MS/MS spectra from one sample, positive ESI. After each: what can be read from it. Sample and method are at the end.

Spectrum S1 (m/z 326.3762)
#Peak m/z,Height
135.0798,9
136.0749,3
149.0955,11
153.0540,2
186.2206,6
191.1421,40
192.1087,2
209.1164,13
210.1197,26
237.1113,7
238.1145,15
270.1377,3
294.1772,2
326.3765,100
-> Tentative composition C22H48N+. The call may need more than this one scan. Much of the strong signal is not assigned to this ion. Observed at 603 s.

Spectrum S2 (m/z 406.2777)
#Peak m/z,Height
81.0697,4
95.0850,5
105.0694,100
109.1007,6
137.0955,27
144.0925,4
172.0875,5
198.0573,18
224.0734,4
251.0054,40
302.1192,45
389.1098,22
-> Tentatively CCCCCCOC(=O)C(O)(CC(=O)OCCCC)CC(=O)OCCCC or a related isomer (C20H36O7, [M+NH4]+). A better scan would help confirm this. Observed at 633 s.
Possible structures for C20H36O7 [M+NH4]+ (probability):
CCCCCCOC(=O)C(O)(CC(=O)OCCCC)CC(=O)OCCCC (0.22)
CCCCCCOC(=O)CC(O)(CC(=O)OCCCC)C(=O)OCCCC (in silico) (0.09)
none of these (0.69)
Peak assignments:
137.0955 C9H13O+
109.1007 C8H13+
105.0694 C8H9+
95.0850 C7H11+
81.0697 C6H9+

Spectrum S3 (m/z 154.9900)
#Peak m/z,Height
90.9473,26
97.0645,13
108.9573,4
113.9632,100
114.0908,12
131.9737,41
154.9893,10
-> Reads as iron adduct ion (FeC4H7N2O+). Observed at 593 s.

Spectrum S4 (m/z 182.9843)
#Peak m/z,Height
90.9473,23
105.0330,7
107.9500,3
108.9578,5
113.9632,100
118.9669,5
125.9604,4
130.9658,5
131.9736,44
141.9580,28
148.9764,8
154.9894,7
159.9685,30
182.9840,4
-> Reads as iron adduct ion (FeC5H7N2O2+). Observed at 598 s.

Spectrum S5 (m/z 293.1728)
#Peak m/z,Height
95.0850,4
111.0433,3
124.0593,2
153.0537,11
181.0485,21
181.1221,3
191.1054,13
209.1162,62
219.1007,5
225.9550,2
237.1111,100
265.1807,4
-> Ion C17H25O4+, likely [M+H]+ of C17H24O4; structure open. Observed at 605 s.
Peak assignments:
237.1111 C13H17O4+ loss of C4H8
219.1007 C13H15O3+ loss of C4H10O
209.1162 C12H17O3+ loss of C5H8O
191.1054 C12H15O2+
181.0485 C9H9O4+
153.0537 C8H9O3+

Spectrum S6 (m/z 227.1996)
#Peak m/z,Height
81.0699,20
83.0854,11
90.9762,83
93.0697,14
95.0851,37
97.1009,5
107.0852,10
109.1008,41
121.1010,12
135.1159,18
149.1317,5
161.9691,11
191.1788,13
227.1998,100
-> Ion C14H27O2+, likely [M+H]+ of C14H26O2; structure open. Observed at 597 s.
Peak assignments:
227.1998 C14H27O2+ (precursor)
191.1788 C14H23+ loss of 2 H2O
149.1317 C11H17+ loss of C3H10O2
121.1010 C9H13+
109.1008 C8H13+
107.0852 C8H11+
97.1009 C7H13+
95.0851 C7H11+
93.0697 C7H9+
83.0854 C6H11+
81.0699 C6H9+

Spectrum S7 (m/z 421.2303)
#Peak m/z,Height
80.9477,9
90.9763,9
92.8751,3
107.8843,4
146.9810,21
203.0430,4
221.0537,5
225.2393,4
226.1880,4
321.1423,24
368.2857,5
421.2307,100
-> Tentatively Tri(butoxyethyl)phosphate, CCCCOCCOP(=O)(OCCOCCCC)OCCOCCCC or a related isomer (C18H39O7P, [M+Na]+). A better scan would help confirm this. Observed at 626 s.
Possible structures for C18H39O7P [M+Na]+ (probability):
Tri(butoxyethyl)phosphate, CCCCOCCOP(=O)(OCCOCCCC)OCCOCCCC (0.34)
none of these (0.66)
Peak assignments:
421.2307 C18H39NaO7P+ (precursor)
321.1423 C12H27NaO6P+
221.0537 C6H15NaO5P+
203.0430 C6H13NaO4P+
146.9810 C2H5NaO4P+

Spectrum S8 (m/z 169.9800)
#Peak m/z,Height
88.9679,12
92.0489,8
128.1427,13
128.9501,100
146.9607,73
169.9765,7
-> Reads as inorganic or metal-containing ion. Observed at 620 s.

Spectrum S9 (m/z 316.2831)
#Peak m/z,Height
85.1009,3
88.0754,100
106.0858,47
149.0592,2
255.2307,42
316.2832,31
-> Likely N,N-bis(2-hydroxyethyl)tetradecanamide, CCCCCCCCCCCCCC(=O)N(CCO)CCO or a close isomer (C18H37NO3, [M+H]+). Observed at 595 s.
Possible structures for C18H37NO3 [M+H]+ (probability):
N,N-bis(2-hydroxyethyl)tetradecanamide, CCCCCCCCCCCCCC(=O)N(CCO)CCO (0.72)
none of these (0.28)
Peak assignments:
316.2832 C18H38NO3+ (precursor)
255.2307 C16H31O2+ loss of C2H7NO
106.0858 C4H12NO2+
88.0754 C4H10NO+

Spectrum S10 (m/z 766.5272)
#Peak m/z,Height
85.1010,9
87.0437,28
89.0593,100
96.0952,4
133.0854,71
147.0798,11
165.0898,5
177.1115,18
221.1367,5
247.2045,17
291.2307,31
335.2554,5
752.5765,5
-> [M+NH4]+ of C39H72O13, probably CCCCCCCCCc1ccc(OCCOCCOCCOCCOCCOCCOCCOCCOCCOCCOCCOCCO)cc1. Observed at 635 s.
Possible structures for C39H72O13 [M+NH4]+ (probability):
CCCCCCCCCc1ccc(OCCOCCOCCOCCOCCOCCOCCOCCOCCOCCOCCOCCO)cc1 (0.70)
none of these (0.30)
Peak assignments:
335.2554 C21H35O3+ (*CCOCCOCCOc1ccc(CCCCCCCCC)cc1)
291.2307 C19H31O2+ (*CCOCCOc1ccc(CCCCCCCCC)cc1)
247.2045 C17H27O+ (*CCOc1ccc(CCCCCCCCC)cc1)
221.1367 C10H21O5+ (*CCOCCOCCOCCOCCO)
177.1115 C8H17O4+ (*CCOCCOCCOCCO)
165.0898 C10H13O2+
147.0798 C10H11O+
133.0854 C6H13O3+ (*CCOCCOCCO)
89.0593 C4H9O2+ (*CCOCCO)
87.0437 C4H7O2+
85.1010 C6H13+ (*CCCCCC)

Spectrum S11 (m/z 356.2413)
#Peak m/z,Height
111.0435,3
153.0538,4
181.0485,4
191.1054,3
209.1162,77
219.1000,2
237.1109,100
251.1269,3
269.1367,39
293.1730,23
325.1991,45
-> Tentative composition C19H34NO5+. Another ion of the same compound would help confirm this. Observed at 604 s.
Peak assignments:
325.1991 C18H29O5+ loss of CH5N
293.1730 C17H25O4+ loss of C2H9NO
269.1367 C14H21O5+ loss of C5H13N
209.1162 C12H17O3+
181.0485 C9H9O4+

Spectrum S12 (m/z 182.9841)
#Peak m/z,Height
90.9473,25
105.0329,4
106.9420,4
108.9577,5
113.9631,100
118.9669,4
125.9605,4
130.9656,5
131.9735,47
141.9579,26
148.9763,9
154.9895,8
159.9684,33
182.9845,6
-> Reads as inorganic or metal-containing ion. Observed at 622 s.

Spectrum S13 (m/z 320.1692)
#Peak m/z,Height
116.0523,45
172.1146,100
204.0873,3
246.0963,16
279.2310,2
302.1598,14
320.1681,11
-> Tentative composition C15H30NO2S2+. Observed at 617 s.
Possible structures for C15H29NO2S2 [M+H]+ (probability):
butyl 2-(dibutylcarbamothioylsulfanyl)acetate, CCCCOC(=O)CSC(=S)N(CCCC)CCCC (0.12)
none of these (0.88)
Peak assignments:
320.1681 C15H30NO2S2+ (precursor)
302.1598 C15H28NOS2+ loss of H2O
246.0963 C11H20NOS2+ loss of C4H10O
172.1146 C9H18NS+
116.0523 C5H10NS+

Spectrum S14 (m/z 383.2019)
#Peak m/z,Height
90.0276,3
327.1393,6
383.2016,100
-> [M+Na]+ of C18H32O7, probably Tributyl citrate, CCCCOC(=O)CC(O)(CC(=O)OCCCC)C(=O)OCCCC. A better scan would help confirm this. Observed at 632 s.
Possible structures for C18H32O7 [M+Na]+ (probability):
Tributyl citrate, CCCCOC(=O)CC(O)(CC(=O)OCCCC)C(=O)OCCCC (0.73)
tris(2-methylpropyl) 2-hydroxypropane-1,2,3-tricarboxylate, CC(C)COC(=O)CC(O)(CC(=O)OCC(C)C)C(=O)OCC(C)C (0.10)
none of these (0.17)
Peak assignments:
383.2016 C18H32NaO7+ (precursor)
327.1393 C14H24NaO7+ loss of C4H8

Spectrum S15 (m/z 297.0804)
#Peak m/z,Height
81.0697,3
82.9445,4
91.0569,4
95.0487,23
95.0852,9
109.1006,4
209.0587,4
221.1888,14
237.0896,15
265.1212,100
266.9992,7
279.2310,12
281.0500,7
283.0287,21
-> By mass alone: 95.0852 C7H11+, 95.0487 C6H7O+. Observed at 629 s.

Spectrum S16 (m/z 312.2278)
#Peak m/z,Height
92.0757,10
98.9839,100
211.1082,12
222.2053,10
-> Tentative composition C14H35NO4P+. A better scan would help confirm this. Observed at 614 s.
Peak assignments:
211.1082 C8H20O4P+
98.9839 H4O4P+

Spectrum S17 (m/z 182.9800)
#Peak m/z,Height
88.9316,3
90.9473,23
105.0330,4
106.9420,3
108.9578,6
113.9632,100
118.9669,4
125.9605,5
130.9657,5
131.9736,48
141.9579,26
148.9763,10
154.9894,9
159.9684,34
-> Reads as inorganic or metal-containing ion. Observed at 615 s.

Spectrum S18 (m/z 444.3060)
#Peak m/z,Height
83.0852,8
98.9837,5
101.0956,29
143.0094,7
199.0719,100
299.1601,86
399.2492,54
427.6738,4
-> Ion C20H47NO7P+, likely [M+NH4]+ of C20H43O7P; structure open. Observed at 626 s.
Possible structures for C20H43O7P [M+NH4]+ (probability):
CCCCCCOCCOP(=O)(OCCOCCCC)OCCOCCCC (in silico) (0.10)
none of these (0.90)
Peak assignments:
399.2492 C18H40O7P+ loss of C2H7N
299.1601 C12H28O6P+
199.0719 C6H16O5P+
143.0094 C2H8O5P+
101.0956 C6H13O+
98.9837 H4O4P+
83.0852 C6H11+

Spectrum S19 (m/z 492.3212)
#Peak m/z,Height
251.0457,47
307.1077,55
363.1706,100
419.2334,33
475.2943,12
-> [M+NH4]+ of C28H43O4P; best candidate, uncertain: bis(2,4-ditert-butylphenyl) hydrogen phosphate, CC(C)(C)c1ccc(OP(=O)(O)Oc2ccc(C(C)(C)C)cc2C(C)(C)C)c(C(C)(C)C)c1. Observed at 596 s.
Possible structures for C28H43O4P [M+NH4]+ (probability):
bis(2,4-ditert-butylphenyl) hydrogen phosphate, CC(C)(C)c1ccc(OP(=O)(O)Oc2ccc(C(C)(C)C)cc2C(C)(C)C)c(C(C)(C)C)c1 (0.64)
bis(2,6-ditert-butylphenyl) hydrogen phosphate, CC(C)(C)c1cccc(C(C)(C)C)c1OP(=O)(O)Oc1c(C(C)(C)C)cccc1C(C)(C)C (0.04)
bis(3,5-ditert-butylphenyl) hydrogen phosphate, CC(C)(C)c1cc(OP(=O)(O)Oc2cc(C(C)(C)C)cc(C(C)(C)C)c2)cc(C(C)(C)C)c1 (0.03)
none of these (0.29)
Peak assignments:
475.2943 C28H44O4P+ loss of NH3
419.2334 C24H36O4P+ loss of C4H11N
363.1706 C20H28O4P+
307.1077 C16H20O4P+
251.0457 C12H12O4P+

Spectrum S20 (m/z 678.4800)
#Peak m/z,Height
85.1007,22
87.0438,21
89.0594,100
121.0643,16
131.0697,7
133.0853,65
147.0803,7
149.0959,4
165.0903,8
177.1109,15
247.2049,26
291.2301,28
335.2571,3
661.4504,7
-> By mass alone: 133.0853 C6H13O3+, 131.0697 C6H11O3+, 121.0643 C8H9O+, 89.0594 C4H9O2+, 87.0438 C4H7O2+, 85.1007 C6H13+. Often a marker: 133.0853 (polyethylene glycol unit), 89.0594 (polyethylene glycol unit); isomers are possible. Observed at 637 s.

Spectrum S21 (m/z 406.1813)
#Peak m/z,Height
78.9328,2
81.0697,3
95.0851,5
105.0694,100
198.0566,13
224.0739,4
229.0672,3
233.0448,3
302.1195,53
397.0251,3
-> By mass alone: 105.0694 C8H9+, 95.0851 C7H11+. Observed at 634 s.

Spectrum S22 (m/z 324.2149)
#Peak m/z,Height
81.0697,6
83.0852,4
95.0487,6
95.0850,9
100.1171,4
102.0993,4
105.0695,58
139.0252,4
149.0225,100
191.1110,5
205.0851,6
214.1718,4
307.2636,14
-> Ion C18H30NO4+, likely [M+NH4]+ of C18H26O4; structure open. Observed at 634 s.
Peak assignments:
149.0225 C8H5O3+
105.0695 C8H9+
95.0850 C7H11+
95.0487 C6H7O+
83.0852 C6H11+
81.0697 C6H9+

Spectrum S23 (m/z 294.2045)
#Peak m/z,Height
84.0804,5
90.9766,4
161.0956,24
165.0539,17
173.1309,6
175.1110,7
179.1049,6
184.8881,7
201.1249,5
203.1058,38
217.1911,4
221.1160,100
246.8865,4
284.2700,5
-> Ion C17H28NO3+, likely [M+NH4]+ of C17H24O3; structure open. A better scan would help confirm this. Observed at 622 s.
Peak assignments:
221.1160 C13H17O3+ loss of C4H11N
179.1049 C11H15O2+
175.1110 C12H15O+
173.1309 C13H17+
165.0539 C9H9O3+
161.0956 C11H13O+

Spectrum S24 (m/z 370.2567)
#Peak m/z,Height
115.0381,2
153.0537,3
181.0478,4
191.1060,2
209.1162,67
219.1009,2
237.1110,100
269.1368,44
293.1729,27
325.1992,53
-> Tentative composition C20H36NO5+. Observed at 605 s.
Peak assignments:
325.1992 C18H29O5+ loss of C2H7N
293.1729 C17H25O4+ loss of C3H11NO
269.1368 C14H21O5+
209.1162 C12H17O3+

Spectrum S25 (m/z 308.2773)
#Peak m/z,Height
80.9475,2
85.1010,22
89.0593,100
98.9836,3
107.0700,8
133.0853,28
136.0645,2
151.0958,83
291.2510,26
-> Tentatively 2-[2-(2-decoxyethoxy)ethoxy]ethanol, CCCCCCCCCCOCCOCCOCCO or a related isomer (C16H34O4, [M+NH4]+). Likely class: Organooxygen compounds. Observed at 621 s.
Possible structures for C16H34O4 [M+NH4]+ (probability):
2-[2-(2-decoxyethoxy)ethoxy]ethanol, CCCCCCCCCCOCCOCCOCCO (0.56)
2-[2-[2-(8-methylnonoxy)ethoxy]ethoxy]ethanol, CC(C)CCCCCCCOCCOCCOCCO (0.11)
none of these (0.33)
Peak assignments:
291.2510 C16H35O4+ loss of NH3
151.0958 C6H15O4+
107.0700 C4H11O3+
85.1010 C6H13+

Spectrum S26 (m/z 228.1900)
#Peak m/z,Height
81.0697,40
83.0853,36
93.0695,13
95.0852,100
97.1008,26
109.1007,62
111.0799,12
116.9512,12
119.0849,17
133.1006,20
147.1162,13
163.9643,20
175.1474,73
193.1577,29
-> Not annotated. Observed at 594 s.

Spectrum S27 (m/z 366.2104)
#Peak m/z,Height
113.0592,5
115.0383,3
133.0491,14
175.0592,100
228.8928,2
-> Composition C16H32NO8+; not identified further. A better scan would help confirm this. Observed at 609 s.
Peak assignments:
175.0592 C7H11O5+
133.0491 C5H9O4+
113.0592 C6H9O2+

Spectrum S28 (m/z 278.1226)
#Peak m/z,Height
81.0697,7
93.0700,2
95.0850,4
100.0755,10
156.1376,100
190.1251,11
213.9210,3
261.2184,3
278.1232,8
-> Formula candidates: C12H24NO2S2+, score 0.84; C11H20NO7+, score 0.15. The first would be C12H23NO2S2 as [M+H]+. Under C12H24NO2S2+: fragment formulas: 190.1251 C9H20NOS+, 156.1376 C9H18NO+, 100.0755 C5H10NO+, 81.0697 C6H9+. Observed at 610 s.

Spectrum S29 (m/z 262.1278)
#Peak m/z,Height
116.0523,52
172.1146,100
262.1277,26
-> Tentative composition C12H24NOS2+. Observed at 624 s.
Possible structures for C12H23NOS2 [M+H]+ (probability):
CCCCN(CCCC)C(=S)SCC(C)=O (in silico) (0.14)
none of these (0.86)
Peak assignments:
262.1277 C12H24NOS2+ (precursor)
172.1146 C9H18NS+ loss of C3H6OS
116.0523 C5H10NS+

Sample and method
Source given for the study: environmental samples
Mass spectrometer: Q Exactive
Preparation in this study: Soil water solid phase extraction (PPL), eluted with methanol; reverse phase C18 LC-MS/MS, Q Exactive, positive electrospray.
This injection: material: soil dissolved organic matter; setting: Amazon rain-forest soil; extract: solid phase extraction (PPL), methanol; method: C18 reverse phase, positive mode, Q Exactive
Title: Soil DOM
